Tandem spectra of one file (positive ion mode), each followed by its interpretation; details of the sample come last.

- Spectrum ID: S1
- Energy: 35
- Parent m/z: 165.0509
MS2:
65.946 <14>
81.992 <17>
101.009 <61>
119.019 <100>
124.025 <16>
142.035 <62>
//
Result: Likely magnesium adduct ion: MgC6H9N2O2+. RT 540 s.

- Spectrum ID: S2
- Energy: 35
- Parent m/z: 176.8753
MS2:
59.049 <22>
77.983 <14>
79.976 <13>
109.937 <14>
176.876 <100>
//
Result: Reads as inorganic or metal-containing ion. RT 542 s.

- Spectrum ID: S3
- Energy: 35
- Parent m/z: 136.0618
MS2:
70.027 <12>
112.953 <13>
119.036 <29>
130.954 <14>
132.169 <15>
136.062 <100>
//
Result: Ion formula C5H6N5+; adduct and structure open. RT 538 s.

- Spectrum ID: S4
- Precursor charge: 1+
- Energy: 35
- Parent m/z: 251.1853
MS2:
57.034 <26> "C3H5O+"
58.037 <5>
59.050 <100> "C3H7O+"
94.930 <9>
103.935 <5>
112.896 <6>
116.053 <5>
117.091 <8> "C6H13O2+"
126.951 <6>
176.876 <15>
//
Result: Ion C12H27O5+, likely [M+H]+ of C12H26O5; structure open. Class: Organooxygen compounds. This scan alone may not settle the call. RT 539 s.
Chance of each structure for C12H26O5 [M+H]+: 0.48 Tetrapropylene glycol, CC(O)COC(C)COC(C)COC(C)CO | 0.06 CC(O)COCC(C)OC(C)COCC(C)O | 0.05 1-[2-[2-(2-hydroxypropoxy)propoxy]propoxy]propan-2-ol, CC(O)COCC(C)OCC(C)OCC(C)O | 0.03 3-[3-[3-(3-hydroxypropoxy)propoxy]propoxy]propan-1-ol, OCCCOCCCOCCCOCCCO | 0.38 not listed

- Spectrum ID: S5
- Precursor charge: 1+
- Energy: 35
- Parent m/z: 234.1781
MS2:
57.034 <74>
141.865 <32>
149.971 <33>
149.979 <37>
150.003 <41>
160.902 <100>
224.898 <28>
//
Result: Tentative composition C12H25O4+. What was isolated is the M+1 isotope of that ion. RT 538 s.

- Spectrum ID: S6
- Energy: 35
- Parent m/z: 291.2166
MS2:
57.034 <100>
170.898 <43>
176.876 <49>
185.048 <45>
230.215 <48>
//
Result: Tentative composition C15H31O5+. Much of the strong signal is not assigned to this ion. RT 538 s.

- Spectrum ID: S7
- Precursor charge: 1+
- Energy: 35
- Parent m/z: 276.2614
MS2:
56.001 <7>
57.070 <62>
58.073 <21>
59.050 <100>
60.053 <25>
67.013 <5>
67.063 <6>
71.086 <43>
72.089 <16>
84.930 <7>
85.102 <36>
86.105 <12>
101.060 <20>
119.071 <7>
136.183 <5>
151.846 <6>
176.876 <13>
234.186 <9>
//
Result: Ion C16H35O3+, likely [M+H]+ of C16H34O3; structure open. What was isolated is the M+1 isotope of that ion. RT 540 s.

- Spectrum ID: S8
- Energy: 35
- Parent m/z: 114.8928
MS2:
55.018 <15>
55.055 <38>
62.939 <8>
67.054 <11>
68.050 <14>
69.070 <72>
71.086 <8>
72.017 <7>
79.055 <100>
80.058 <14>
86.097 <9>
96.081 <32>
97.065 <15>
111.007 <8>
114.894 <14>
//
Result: Formula: undetermined. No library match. The spectrum may be mixed. RT 539 s.

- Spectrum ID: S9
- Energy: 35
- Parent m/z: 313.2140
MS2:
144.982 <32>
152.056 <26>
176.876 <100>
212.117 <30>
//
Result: Ion formula C16H34KO3+; adduct and structure open. This ion alone may not settle the call. Much of the strong signal is not assigned to this ion. RT 539 s.

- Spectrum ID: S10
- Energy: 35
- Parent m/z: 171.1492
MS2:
55.055 <30> "C4H7+"
72.045 <100> "C3H6NO+ (loss of C6H13N)"
83.086 <18> "C6H11+ (loss of C3H8N2O)"
89.071 <34> "C3H9N2O+ (loss of C6H10)"
94.930 <16>
112.896 <34>
152.137 <13>
171.150 <57> "C9H19N2O+ precursor"
//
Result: [M+H]+ of C9H18N2O; best candidate, uncertain: 3-Cyclohexyl-1,1-dimethylurea, CN(C)C(=O)NC1CCCCC1. RT 541 s.
Chance of each structure for C9H18N2O [M+H]+: 0.60 3-Cyclohexyl-1,1-dimethylurea, CN(C)C(=O)NC1CCCCC1 | 0.05 N,N,4,4,6-pentamethyl-5,6-dihydro-1,3-oxazin-2-amine, CC1CC(C)(C)N=C(N(C)C)O1 | 0.35 not listed

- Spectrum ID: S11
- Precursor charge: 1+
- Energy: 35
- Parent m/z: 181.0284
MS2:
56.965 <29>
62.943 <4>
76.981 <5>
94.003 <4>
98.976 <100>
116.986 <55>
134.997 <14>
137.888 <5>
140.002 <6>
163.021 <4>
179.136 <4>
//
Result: Reads as inorganic or metal-containing ion. RT 538 s.

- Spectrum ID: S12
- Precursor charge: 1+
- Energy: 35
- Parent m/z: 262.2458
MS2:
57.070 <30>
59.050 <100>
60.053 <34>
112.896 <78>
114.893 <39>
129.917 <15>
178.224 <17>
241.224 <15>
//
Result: Ion formula C15H33O3+; adduct and structure open. What was isolated is the M+1 isotope of that ion. RT 537 s.

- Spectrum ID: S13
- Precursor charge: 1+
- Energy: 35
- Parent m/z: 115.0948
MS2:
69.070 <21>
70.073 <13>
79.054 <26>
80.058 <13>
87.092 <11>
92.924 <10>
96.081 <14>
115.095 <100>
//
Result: [M+H]+ of C6H11NO; best candidate, uncertain: Caprolactam, OC1=NCCCCC1. What was isolated is the M+1 isotope of that ion. The spectrum may be mixed. RT 541 s.

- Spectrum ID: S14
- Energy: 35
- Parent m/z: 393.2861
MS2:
57.070 <6> "C4H9+"
112.896 <8>
119.850 <5>
176.876 <8>
302.188 <8>
376.261 <100> "C21H34N3O3+ (loss of NH3)"
//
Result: Tentatively CC(C)(C)C(=O)Nc1cc(NC(=O)C(C)(C)C)cc(NC(=O)C(C)(C)C)c1 or a related isomer (C21H33N3O3, [M+NH4]+). RT 537 s.
Chance of each structure for C21H33N3O3 [M+NH4]+: 0.43 CC(C)(C)C(=O)Nc1cc(NC(=O)C(C)(C)C)cc(NC(=O)C(C)(C)C)c1 | 0.57 not listed

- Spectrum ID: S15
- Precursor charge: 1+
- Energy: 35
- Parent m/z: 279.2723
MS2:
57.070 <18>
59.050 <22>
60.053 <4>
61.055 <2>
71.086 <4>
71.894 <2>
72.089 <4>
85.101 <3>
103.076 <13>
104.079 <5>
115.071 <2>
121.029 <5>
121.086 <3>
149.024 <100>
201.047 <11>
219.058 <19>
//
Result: Ion formula C15H36NO3+; adduct and structure open. What was isolated is the M+1 isotope of that ion. The spectrum may be mixed. RT 541 s.

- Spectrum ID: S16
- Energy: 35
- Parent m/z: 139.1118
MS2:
54.061 <16>
57.978 <20>
69.034 <100> "C4H5O+ (loss of C5H10)"
94.930 <17>
121.040 <32>
139.112 <70> "C9H15O+ precursor"
//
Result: Ion C9H15O+, likely [M+H]+ of C9H14O; structure open. RT 538 s.
Chance of each structure for C9H14O [M+H]+: 0.08 Isophorone, CC1=CC(=O)CC(C)(C)C1 | 0.05 2-pentylfuran, CCCCCc1ccco1 | 0.87 not listed

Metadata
Species: Vibrio cholerae
Acquired on: Thermo Fusion Orbitrap
Sample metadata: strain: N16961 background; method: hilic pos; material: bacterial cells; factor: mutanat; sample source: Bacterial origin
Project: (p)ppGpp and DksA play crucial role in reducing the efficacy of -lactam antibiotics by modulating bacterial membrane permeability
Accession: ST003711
